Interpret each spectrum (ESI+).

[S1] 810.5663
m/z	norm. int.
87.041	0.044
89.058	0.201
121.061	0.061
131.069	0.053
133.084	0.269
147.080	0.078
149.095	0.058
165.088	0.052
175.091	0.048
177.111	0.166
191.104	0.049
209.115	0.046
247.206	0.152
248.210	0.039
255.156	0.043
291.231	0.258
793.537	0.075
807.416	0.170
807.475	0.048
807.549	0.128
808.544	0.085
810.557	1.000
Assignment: Best ion formula, uncertain: C45H81NO9P+. A better scan would help confirm this. tR 380 s.

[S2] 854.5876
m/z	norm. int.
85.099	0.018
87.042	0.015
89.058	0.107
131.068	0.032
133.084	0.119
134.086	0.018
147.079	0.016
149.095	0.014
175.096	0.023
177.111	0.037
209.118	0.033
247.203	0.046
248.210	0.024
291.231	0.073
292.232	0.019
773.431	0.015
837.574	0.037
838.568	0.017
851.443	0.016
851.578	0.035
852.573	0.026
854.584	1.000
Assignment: Best ion formula, uncertain: C43H84NO15+. A better scan would help confirm this. tR 381 s.

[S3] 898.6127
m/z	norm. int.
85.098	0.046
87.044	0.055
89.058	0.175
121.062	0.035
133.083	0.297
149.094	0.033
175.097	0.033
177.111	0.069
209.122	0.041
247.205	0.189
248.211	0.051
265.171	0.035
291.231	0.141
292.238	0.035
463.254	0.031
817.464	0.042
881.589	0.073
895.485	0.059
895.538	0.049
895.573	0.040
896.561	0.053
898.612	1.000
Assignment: Best ion formula, uncertain: C45H88NO16+. A better scan would help confirm this. tR 381 s.

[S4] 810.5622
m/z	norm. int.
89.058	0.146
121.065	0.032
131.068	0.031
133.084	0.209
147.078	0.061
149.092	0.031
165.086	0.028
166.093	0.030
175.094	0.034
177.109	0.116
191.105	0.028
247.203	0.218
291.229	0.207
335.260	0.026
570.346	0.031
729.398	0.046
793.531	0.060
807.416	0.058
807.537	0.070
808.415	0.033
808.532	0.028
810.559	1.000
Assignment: Best ion formula, uncertain: C41H80NO14+. A better scan would help confirm this. tR 382 s.

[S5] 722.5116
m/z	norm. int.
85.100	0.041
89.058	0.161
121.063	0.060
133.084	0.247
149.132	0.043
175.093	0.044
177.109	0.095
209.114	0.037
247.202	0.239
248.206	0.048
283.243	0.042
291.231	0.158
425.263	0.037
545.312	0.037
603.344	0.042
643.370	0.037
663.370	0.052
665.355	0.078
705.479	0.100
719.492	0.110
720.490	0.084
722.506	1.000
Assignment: Fragments with one fitting formula: 149.132 C11H17+, 85.100 C6H13+. tR 382 s.

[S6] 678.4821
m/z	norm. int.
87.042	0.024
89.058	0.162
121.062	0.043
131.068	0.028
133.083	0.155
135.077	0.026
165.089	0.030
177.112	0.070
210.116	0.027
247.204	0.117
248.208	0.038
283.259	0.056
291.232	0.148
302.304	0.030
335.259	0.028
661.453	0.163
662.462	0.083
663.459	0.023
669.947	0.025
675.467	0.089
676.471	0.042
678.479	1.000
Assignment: The ion is C35H68NO11+. A better scan would help confirm this. tR 383 s.

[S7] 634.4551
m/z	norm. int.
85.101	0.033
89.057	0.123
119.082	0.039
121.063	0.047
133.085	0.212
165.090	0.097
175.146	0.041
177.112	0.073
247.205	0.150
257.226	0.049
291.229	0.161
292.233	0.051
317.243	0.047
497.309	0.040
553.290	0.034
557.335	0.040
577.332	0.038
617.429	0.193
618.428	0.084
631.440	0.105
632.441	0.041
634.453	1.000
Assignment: The ion is C33H64NO10+. A better scan would help confirm this. tR 384 s.

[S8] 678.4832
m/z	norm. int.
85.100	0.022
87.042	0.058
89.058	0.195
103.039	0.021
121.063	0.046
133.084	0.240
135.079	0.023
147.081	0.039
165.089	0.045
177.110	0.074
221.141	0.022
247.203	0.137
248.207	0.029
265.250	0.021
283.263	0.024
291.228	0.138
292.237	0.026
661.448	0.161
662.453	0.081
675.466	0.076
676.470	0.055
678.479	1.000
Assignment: Best ion formula, uncertain: C35H68NO11+. A better scan would help confirm this. tR 385 s.

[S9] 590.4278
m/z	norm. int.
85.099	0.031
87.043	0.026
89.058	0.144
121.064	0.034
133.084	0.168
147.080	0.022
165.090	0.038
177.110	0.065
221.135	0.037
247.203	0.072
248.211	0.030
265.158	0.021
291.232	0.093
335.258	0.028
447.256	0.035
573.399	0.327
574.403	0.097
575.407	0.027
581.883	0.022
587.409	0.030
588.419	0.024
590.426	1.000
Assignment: The ion is C31H60NO9+. A better scan would help confirm this. tR 385 s.

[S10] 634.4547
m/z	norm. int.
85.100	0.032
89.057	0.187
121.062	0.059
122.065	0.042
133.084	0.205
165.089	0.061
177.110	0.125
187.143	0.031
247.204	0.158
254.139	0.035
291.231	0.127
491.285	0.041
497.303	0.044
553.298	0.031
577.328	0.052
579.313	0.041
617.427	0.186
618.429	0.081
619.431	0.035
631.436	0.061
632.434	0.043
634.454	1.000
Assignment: The ion is C33H64NO10+. tR 386 s.

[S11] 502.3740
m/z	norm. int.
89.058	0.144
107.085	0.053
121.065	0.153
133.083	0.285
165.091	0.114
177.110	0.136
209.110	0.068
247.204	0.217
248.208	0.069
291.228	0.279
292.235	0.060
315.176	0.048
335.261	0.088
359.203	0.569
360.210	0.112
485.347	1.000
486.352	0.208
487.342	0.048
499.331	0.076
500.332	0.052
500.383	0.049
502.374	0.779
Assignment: The ion is C27H52NO7+. A better scan would help confirm this. tR 386 s.

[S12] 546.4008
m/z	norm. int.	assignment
85.100	0.073	C6H13+
89.058	0.307
121.063	0.081
133.084	0.210
135.076	0.054
147.079	0.089
165.090	0.130	C10H13O2+
177.111	0.238
231.210	0.121	C17H27+
247.203	0.208
291.231	0.237	C19H31O2+
292.236	0.070
335.260	0.058
351.254	0.109
403.233	0.079	C20H35O8+
411.273	0.068
471.293	0.118
529.374	0.753	C29H53O8+ (NH3 lost)
530.376	0.207
531.380	0.052
543.382	0.055
546.398	1.000	precursor
Assignment: Likely formula C29H52O8 ([M+NH4]+, ion C29H56NO8+). A better scan would help confirm this. Confidence 0.77. tR 387 s.
Possible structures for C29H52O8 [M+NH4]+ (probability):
- CCCCCCCCCc1ccc(OCCOCCOCCOCCOCCOCCOCCO)cc1: 31%
- CCCCCCCCCc1ccccc1OCCOCCOCCOCCOCCOCCOCCO: 4%
- not listed: 65%

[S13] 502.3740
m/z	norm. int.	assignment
85.100	0.071
89.058	0.273
121.063	0.207
133.084	0.180
147.079	0.065	C10H11O+
165.090	0.104	C10H13O2+
175.097	0.038
177.115	0.036
209.118	0.040
210.112	0.039
247.201	0.127
273.221	0.043	C19H29O+
291.229	0.198
335.262	0.053
359.204	0.521	C18H31O7+
360.208	0.083
485.347	1.000	C27H49O7+ (NH3 lost)
486.346	0.242
487.349	0.044
499.338	0.083
500.339	0.051
502.370	0.507	precursor
Assignment: The ion is C27H52NO7+. A better scan would help confirm this. Confidence 0.90. tR 387 s.
Possible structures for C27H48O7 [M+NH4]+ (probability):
- CCCCCCCCCc1ccc(OCCOCCOCCOCCOCCOCCO)cc1: 31%
- CCCCCCCCCc1ccccc1OCCOCCOCCOCCOCCOCCO: 4%
- not listed: 65%

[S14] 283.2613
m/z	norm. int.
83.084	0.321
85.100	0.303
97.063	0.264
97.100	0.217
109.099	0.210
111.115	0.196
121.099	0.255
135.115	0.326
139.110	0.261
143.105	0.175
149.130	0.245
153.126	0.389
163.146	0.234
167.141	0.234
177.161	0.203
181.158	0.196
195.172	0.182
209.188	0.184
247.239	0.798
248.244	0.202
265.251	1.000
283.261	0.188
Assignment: The ion is C18H35O2+. A better scan would help confirm this. Much of the strong signal is not assigned to this ion. tR 388 s.

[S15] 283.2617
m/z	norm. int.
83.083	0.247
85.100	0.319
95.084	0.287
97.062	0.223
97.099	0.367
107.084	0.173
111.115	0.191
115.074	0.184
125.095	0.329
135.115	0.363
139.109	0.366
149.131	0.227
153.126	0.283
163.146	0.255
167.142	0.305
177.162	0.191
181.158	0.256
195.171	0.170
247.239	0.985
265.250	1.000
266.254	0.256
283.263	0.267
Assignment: The ion is C18H35O2+. A better scan would help confirm this. Much of the strong signal is not assigned to this ion. tR 389 s.

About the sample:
Organism or sample type: Homo sapiens
MS platform: maXis impact HD
Sample: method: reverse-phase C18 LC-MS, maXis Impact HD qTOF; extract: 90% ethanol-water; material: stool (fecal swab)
Title: American Gut Phase 1 - Metabolomics
Keywords: human, stool, fecal, metabolome
